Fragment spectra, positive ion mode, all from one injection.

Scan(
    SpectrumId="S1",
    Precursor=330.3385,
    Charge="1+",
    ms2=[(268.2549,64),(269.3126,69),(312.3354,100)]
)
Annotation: Tentative composition C20H44NO2+. Some main peaks are unassigned, so the spectrum may be mixed. RT 546 s.

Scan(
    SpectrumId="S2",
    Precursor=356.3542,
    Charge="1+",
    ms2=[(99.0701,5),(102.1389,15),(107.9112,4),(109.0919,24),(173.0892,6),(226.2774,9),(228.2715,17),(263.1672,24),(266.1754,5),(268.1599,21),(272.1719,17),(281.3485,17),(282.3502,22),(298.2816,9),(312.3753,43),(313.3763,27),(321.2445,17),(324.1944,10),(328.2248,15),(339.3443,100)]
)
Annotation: Tentative composition C22H46NO2+. RT 536 s.

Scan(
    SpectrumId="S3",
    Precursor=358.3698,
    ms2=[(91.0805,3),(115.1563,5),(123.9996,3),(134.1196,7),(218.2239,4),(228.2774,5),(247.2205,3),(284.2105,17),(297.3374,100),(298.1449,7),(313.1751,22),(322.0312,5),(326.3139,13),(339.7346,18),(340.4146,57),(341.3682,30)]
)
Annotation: Tentative composition C22H48NO2+. RT 533 s.

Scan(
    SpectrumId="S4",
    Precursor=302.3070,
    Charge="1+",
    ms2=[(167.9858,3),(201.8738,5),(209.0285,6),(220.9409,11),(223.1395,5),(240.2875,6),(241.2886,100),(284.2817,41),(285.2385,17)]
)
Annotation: The ion is C18H40NO2+. RT 531 s.

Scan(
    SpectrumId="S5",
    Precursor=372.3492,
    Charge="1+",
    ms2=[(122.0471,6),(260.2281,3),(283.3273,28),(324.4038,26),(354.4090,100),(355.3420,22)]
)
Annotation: Tentative composition C22H46NO3+. A better scan would help confirm this. Some main peaks are unassigned, so the spectrum may be mixed. RT 545 s.

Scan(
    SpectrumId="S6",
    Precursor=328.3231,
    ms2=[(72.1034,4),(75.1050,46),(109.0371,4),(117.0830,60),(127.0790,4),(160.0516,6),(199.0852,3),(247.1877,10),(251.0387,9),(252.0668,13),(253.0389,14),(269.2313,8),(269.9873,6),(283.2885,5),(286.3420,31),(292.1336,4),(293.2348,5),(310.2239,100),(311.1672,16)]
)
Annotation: Tentative composition C20H42NO2+. Some main peaks are unassigned, so the spectrum may be mixed. RT 529 s.

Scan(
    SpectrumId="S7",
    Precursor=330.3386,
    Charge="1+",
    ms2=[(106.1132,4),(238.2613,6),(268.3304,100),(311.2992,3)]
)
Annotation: Tentative composition C20H44NO2+. Some main peaks are unassigned, so the spectrum may be mixed. RT 526 s.

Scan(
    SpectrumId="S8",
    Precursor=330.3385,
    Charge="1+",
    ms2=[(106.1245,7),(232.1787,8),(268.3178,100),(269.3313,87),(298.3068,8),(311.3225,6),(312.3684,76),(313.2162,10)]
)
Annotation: Tentative composition C20H44NO2+. Some main peaks are unassigned, so the spectrum may be mixed. RT 536 s.

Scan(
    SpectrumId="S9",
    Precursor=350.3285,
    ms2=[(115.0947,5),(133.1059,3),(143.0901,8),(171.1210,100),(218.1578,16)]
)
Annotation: Tentative composition C19H44NO4+. This spectrum alone may not be enough to confirm it. Some main peaks are unassigned, so the spectrum may be mixed. RT 535 s.

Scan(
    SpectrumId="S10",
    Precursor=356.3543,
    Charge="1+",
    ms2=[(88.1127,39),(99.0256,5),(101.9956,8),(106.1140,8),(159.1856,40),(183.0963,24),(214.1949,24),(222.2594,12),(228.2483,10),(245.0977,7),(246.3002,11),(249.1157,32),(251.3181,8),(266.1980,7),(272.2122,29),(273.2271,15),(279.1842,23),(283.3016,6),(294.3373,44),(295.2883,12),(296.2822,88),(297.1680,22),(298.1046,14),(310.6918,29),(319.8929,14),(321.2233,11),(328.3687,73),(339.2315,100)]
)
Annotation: Tentative composition C22H46NO2+. Some main peaks are unassigned, so the spectrum may be mixed. RT 526 s.

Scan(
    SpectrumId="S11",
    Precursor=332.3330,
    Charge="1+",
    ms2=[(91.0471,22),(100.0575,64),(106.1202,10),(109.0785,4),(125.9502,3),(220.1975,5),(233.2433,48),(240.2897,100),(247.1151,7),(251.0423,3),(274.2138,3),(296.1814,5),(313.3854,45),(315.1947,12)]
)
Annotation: The ion is C23H42N+. A better scan would help confirm this. Some main peaks are unassigned, so the spectrum may be mixed. RT 544 s.

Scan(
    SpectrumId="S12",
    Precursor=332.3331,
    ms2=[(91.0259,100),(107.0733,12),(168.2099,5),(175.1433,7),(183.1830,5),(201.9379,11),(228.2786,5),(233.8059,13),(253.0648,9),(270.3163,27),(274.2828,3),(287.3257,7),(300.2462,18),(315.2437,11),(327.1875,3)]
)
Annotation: Tentative composition C23H42N+. A better scan would help confirm this. RT 534 s.

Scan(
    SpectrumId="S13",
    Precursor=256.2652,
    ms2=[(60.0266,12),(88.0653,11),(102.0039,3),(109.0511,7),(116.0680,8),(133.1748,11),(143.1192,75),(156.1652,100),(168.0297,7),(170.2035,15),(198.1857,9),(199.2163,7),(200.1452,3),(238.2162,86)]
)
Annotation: Tentative composition C16H34NO+. A better scan would help confirm this. Some main peaks are unassigned, so the spectrum may be mixed. RT 543 s.

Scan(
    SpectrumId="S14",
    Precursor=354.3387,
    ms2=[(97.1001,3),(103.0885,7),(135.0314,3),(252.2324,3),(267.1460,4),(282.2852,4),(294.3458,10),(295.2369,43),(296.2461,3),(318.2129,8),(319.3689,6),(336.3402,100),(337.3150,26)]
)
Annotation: Tentative composition C22H44NO2+. Some main peaks are unassigned, so the spectrum may be mixed. RT 548 s.

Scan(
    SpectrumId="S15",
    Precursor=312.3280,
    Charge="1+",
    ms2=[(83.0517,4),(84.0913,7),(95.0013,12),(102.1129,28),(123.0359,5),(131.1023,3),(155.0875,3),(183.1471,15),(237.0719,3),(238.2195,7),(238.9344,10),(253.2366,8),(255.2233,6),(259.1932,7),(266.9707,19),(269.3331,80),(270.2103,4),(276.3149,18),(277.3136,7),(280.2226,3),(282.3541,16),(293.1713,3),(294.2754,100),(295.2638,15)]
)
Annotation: The ion is C20H42NO+. A better scan would help confirm this. Some main peaks are unassigned, so the spectrum may be mixed. RT 534 s.

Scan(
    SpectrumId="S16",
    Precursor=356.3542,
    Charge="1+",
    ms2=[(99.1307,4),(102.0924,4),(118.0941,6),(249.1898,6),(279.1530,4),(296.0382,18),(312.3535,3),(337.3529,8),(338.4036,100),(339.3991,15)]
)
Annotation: The ion is C22H46NO2+. Some main peaks are unassigned, so the spectrum may be mixed. RT 546 s.

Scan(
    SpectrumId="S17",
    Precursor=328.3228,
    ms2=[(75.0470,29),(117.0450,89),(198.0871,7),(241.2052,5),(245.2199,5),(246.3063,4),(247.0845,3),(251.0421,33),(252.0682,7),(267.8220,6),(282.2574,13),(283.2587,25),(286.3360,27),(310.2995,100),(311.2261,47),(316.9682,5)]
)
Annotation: Tentative composition C20H42NO2+. Some main peaks are unassigned, so the spectrum may be mixed. RT 520 s.

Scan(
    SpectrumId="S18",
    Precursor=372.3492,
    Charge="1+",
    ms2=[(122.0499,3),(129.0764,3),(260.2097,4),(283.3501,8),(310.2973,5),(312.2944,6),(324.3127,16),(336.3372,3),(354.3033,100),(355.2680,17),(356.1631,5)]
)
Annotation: Tentative composition C22H46NO3+. Some main peaks are unassigned, so the spectrum may be mixed. RT 530 s.

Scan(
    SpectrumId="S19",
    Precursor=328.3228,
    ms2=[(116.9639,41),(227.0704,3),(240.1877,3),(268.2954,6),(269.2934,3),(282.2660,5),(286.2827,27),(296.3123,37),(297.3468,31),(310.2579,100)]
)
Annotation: The ion is C20H42NO2+. Some main peaks are unassigned, so the spectrum may be mixed. RT 551 s.

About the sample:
Source: Homo sapiens
Mass spectrometer: LTQ Orbitrap Velos
Sample: material: cells; strain: HEK293T; time: 48 h; treatment: GFP plasmid
Project: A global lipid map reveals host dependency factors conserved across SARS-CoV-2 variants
